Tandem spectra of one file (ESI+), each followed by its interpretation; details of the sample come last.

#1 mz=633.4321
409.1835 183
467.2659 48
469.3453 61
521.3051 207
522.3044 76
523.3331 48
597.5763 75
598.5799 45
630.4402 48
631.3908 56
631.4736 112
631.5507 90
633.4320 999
Best ion formula, uncertain: C35H62NaO8+. This scan alone may not settle the call. Observed at 11.3 min.

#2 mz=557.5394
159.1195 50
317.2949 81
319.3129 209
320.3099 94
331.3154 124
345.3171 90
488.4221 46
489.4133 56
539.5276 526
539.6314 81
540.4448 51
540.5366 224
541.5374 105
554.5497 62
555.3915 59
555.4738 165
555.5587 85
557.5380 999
Losses from the precursor: H2O to 539.5276. Tentative formulas, best first: C37H69N2O+, score 0.80. Top candidate: [M+H]+ of C37H68N2O. If C37H69N2O+: fragments: 539.5276 C37H67N2+, 345.3171 C24H41O+, 319.3129 C21H39N2+, 317.2949 C21H37N2+. Observed at 11.3 min.

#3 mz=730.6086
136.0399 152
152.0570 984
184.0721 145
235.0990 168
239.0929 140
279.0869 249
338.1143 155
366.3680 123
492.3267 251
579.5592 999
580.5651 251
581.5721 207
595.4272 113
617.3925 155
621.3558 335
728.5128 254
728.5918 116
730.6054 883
No annotation. Observed at 11.4 min.

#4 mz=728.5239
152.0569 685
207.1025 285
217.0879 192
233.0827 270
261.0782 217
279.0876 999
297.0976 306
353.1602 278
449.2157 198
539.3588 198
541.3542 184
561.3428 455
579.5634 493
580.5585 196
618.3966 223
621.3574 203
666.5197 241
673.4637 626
Tentative formulas, best first: C40H75NO8P+, score 0.24. Observed at 11.4 min.

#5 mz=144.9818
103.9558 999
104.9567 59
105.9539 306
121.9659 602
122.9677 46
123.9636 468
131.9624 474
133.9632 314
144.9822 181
Likely inorganic or metal-containing ion. Observed at 11.5 min.

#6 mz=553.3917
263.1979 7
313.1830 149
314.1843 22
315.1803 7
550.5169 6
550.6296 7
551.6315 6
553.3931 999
C30H58NaO5S+; most likely C30H58O5S as [M+Na]+. No structure assigned. Observed at 11.5 min.
Candidates for C30H58O5S [M+Na]+, with the chance of each: Didodecyl 3,3'-sulphinylbispropionate, CCCCCCCCCCCCOC(=O)CC[S+]([O-])CCC(=O)OCCCCCCCCCCCC: 0.37; other: 0.63
Annotated peaks: 263.1979 C15H28NaO2+; 553.3931 precursor

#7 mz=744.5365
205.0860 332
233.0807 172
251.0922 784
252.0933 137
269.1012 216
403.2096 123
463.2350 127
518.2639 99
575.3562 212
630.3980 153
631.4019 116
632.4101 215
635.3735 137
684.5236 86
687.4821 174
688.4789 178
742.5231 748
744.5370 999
Losses from the precursor: C4H8 to 688.4789. Tentative formulas, best first: C42H75NNaO8+, score 0.10. Observed at 11.6 min.

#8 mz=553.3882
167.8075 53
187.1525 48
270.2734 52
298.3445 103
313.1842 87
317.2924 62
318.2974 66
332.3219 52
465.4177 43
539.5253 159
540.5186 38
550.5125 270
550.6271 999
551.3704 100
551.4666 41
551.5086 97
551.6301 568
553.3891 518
Best ion formula, uncertain: C30H58NaO5S+. This scan alone may not settle the call. Some main peaks are unassigned, so the spectrum may be mixed. Observed at 11.6 min.

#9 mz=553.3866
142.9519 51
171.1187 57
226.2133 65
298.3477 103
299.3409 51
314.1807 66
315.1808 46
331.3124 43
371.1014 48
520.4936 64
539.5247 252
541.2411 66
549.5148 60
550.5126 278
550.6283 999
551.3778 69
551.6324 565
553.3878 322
Best ion formula, uncertain: C30H58NaO5S+. This scan alone may not settle the call. Some main peaks are unassigned, so the spectrum may be mixed. Observed at 11.6 min.

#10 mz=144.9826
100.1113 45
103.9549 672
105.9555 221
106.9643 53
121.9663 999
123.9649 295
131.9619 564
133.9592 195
Likely inorganic or metal-containing ion. Observed at 11.6 min.

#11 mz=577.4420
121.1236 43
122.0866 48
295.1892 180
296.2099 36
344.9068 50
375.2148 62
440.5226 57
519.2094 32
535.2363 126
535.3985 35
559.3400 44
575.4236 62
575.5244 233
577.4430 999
Best ion formula, uncertain: C35H61O6+. This scan alone may not settle the call. Observed at 11.7 min.

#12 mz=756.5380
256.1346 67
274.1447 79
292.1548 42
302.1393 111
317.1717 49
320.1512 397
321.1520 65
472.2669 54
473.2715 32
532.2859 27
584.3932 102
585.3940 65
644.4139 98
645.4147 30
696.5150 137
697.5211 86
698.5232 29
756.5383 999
Losses from the precursor: C2H4O2 to 696.5150. Observed at 11.8 min.

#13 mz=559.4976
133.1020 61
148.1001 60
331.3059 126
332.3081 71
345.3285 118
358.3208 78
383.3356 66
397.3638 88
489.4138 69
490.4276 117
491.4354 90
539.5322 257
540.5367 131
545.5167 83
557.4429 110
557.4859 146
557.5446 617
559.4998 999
Losses from the precursor: C5H8 to 491.4354. Fragments with one fitting formula: 133.1020 C10H13+. Observed at 12.0 min.

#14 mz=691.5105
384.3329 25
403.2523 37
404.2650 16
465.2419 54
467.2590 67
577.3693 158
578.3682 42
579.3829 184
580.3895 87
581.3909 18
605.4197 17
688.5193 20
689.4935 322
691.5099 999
Tentative formulas, best first: C36H71N2O10+, score 0.08. Observed at 12.3 min.

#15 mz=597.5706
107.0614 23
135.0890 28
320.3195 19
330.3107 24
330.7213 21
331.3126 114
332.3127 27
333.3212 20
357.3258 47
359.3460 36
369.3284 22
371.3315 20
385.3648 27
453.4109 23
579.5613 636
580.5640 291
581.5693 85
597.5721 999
Likely inorganic or metal-containing ion. Observed at 13.0 min.

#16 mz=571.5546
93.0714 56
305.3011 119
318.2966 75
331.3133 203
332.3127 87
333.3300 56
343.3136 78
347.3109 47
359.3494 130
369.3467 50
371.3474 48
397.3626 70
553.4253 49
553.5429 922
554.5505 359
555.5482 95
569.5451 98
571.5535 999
Likely inorganic or metal-containing ion. Observed at 13.0 min.

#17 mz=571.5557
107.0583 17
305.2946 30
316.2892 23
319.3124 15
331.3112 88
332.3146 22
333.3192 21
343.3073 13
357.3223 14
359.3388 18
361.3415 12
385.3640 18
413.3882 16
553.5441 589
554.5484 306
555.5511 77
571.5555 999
Likely inorganic or metal-containing ion. Observed at 13.1 min.

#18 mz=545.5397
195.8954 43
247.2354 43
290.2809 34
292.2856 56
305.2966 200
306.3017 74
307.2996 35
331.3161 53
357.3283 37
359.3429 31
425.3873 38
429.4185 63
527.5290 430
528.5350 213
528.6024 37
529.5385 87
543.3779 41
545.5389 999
Losses from the precursor: H2O to 527.5290. Tentative formulas, best first: C36H69N2O+, score 0.85. Top candidate: [M+H]+ of C36H68N2O. If C36H69N2O+: peaks explained: 527.5290 C36H67N2+, 429.4185 C29H53N2+, 359.3429 C24H43N2+, 305.2966 C20H37N2+. Observed at 13.3 min.

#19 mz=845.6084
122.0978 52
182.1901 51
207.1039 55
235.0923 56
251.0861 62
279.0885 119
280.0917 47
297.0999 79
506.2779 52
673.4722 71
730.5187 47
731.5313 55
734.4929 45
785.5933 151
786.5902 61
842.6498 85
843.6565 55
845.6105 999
Losses from the precursor: C2H4O2 to 785.5933. Fragments with one fitting formula: 122.0978 C8H12N+. Observed at 13.6 min.

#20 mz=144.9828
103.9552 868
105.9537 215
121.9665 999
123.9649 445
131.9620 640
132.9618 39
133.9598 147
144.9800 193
Likely inorganic or metal-containing ion. Observed at 13.8 min.

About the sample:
Organism: Tunicata
Acquired on: Bruker Maxis qTOF
Preparation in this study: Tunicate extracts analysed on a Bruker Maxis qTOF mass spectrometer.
Method: Bruker Maxis qTOF
Setting: South Africa marine collection
Material: tunicate extract
Dataset: South African Tunicate Collection
